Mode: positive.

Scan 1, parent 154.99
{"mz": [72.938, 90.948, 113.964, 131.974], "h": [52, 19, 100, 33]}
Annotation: Likely inorganic or metal-containing ion. Confidence 0.80. Retention 3.1 min.

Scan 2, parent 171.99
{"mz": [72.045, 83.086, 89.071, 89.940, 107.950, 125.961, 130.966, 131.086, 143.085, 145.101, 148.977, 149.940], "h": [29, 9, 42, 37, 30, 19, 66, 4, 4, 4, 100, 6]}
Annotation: Likely inorganic or metal-containing ion. Confidence 0.80. Retention 3.1 min.

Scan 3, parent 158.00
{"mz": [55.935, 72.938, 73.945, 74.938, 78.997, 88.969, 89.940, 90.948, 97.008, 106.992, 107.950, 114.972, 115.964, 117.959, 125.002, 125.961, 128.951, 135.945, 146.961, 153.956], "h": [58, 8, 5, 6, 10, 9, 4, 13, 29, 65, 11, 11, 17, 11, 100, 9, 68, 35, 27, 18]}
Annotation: Likely inorganic or metal-containing ion. Confidence 0.80. Retention 3.1 min.

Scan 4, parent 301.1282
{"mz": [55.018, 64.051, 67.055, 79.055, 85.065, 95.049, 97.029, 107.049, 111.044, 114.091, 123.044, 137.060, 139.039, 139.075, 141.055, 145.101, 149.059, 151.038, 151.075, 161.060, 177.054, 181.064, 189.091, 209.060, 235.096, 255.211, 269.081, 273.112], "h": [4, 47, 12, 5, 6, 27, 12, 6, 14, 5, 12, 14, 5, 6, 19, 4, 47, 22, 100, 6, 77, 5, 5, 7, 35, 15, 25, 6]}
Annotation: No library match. No confident formula. By mass alone: 141.055 C7H9O3+, 139.039 C7H7O3+, 123.044 C7H7O2+, 111.044 C6H7O2+, 107.049 C7H7O+, 97.029 C5H5O2+, 95.049 C6H7O+, 85.065 C5H9O+, 79.055 C6H7+, 67.055 C5H7+. Retention 3.1 min.

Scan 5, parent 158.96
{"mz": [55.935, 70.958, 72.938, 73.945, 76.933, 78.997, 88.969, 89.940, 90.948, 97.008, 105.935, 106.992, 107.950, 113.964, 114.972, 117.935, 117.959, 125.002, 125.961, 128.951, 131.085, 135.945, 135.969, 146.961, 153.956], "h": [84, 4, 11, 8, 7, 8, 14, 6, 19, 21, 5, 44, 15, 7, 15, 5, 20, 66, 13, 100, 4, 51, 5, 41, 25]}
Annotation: Likely inorganic or metal-containing ion. Confidence 0.80. Retention 3.1 min.

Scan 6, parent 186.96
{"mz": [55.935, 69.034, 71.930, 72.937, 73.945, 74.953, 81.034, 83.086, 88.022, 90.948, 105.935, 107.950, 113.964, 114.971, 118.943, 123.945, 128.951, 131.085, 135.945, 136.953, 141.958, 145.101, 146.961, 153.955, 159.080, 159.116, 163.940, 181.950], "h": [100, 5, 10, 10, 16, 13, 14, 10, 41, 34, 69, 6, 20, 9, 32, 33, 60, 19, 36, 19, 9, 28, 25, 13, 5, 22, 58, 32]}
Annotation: Likely inorganic or metal-containing ion. Confidence 0.80. Retention 3.1 min.

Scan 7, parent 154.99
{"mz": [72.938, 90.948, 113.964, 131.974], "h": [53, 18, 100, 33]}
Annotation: Likely inorganic or metal-containing ion. Confidence 0.80. Retention 3.1 min.

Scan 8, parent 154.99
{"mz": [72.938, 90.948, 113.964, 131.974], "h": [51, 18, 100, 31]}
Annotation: Likely inorganic or metal-containing ion. Confidence 0.80. Retention 3.2 min.

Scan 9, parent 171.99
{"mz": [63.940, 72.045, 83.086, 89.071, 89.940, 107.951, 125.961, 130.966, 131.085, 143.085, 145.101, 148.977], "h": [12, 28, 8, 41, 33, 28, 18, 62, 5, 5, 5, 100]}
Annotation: Likely inorganic or metal-containing ion. Confidence 0.80. Retention 3.2 min.

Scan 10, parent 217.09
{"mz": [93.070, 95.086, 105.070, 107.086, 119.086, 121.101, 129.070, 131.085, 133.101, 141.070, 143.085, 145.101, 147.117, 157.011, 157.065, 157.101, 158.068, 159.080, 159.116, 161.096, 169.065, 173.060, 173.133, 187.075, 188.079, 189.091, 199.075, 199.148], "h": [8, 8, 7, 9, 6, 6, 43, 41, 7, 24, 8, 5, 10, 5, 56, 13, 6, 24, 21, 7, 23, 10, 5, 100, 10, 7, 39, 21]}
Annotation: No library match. No confident formula. By mass alone: 157.101 C12H13+, 145.101 C11H13+, 143.085 C11H11+, 141.070 C11H9+, 107.086 C8H11+, 95.086 C7H11+, 93.070 C7H9+. Retention 3.2 min.

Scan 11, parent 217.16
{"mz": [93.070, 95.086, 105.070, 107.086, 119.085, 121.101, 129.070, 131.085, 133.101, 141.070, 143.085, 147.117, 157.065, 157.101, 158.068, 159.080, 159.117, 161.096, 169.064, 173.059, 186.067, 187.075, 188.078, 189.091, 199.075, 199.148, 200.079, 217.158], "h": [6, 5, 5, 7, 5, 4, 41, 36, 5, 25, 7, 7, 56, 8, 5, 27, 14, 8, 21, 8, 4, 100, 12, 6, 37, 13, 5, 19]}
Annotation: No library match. No confident formula. By mass alone: 159.117 C12H15+, 143.085 C11H11+, 131.085 C10H11+, 129.070 C10H9+, 107.086 C8H11+, 105.070 C8H9+, 95.086 C7H11+, 93.070 C7H9+. Retention 3.2 min.

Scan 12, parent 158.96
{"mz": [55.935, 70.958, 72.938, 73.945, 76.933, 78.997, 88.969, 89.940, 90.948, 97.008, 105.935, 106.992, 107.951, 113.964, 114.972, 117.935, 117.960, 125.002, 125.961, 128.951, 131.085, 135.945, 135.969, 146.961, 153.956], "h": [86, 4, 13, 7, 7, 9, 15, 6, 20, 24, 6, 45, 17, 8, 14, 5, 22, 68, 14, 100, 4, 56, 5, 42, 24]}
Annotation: Likely inorganic or metal-containing ion. Confidence 0.80. Retention 3.2 min.

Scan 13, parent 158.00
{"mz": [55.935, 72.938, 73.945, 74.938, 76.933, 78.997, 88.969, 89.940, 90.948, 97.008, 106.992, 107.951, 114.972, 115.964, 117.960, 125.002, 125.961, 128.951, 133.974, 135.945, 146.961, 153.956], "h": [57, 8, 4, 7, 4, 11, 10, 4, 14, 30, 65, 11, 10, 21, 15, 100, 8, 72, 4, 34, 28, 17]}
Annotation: Likely inorganic or metal-containing ion. Confidence 0.80. Retention 3.2 min.

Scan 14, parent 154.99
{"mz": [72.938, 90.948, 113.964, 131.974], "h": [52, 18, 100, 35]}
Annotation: Likely inorganic or metal-containing ion. Confidence 0.80. Retention 3.2 min.

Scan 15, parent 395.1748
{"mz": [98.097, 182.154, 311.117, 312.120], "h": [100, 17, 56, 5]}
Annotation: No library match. No confident formula. By mass alone: 98.097 C6H12N+. Retention 3.3 min.

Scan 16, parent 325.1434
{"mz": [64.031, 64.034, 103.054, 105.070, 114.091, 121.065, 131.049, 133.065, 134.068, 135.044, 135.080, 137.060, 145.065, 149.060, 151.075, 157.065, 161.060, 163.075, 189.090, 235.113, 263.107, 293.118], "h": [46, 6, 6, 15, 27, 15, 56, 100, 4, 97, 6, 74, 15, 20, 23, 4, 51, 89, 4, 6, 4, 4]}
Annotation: The ion at 163.075 would be the monomer if this is a proton-bound dimer. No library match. No confident formula. By mass alone: 135.080 C9H11O+, 121.065 C8H9O+, 114.091 C6H12NO+, 105.070 C8H9+, 103.054 C8H7+. Retention 3.3 min.

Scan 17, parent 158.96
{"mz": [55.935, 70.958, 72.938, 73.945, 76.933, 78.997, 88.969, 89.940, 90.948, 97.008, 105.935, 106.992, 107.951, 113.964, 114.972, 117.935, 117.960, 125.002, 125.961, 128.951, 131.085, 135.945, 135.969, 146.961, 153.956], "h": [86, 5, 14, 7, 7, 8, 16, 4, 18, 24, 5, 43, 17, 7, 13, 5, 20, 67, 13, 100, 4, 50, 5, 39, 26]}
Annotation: Likely inorganic or metal-containing ion. Confidence 0.80. Retention 3.3 min.

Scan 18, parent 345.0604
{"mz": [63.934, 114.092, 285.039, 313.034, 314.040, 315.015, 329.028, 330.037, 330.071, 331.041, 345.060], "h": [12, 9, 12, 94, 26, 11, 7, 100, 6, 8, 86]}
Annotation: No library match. No confident formula. By mass alone: 114.092 C6H12NO+. Retention 3.3 min.

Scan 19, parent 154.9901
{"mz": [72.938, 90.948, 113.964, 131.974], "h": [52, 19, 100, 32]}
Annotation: Likely inorganic or metal-containing ion. Confidence 0.80. Retention 3.3 min.

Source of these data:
Source: Euphorbiaceae
Instrument: Q-Exactive Plus
Study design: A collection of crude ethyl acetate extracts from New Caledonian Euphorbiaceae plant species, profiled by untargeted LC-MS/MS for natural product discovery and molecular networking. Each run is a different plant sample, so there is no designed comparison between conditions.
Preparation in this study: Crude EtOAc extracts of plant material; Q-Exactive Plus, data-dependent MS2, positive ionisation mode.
Extract: ethyl acetate
Material: plant crude extract
Method: Q-Exactive Plus, ddMS2, positive mode
Setting: New Caledonia
Project: New Caledonian Euphorbiaceae part1
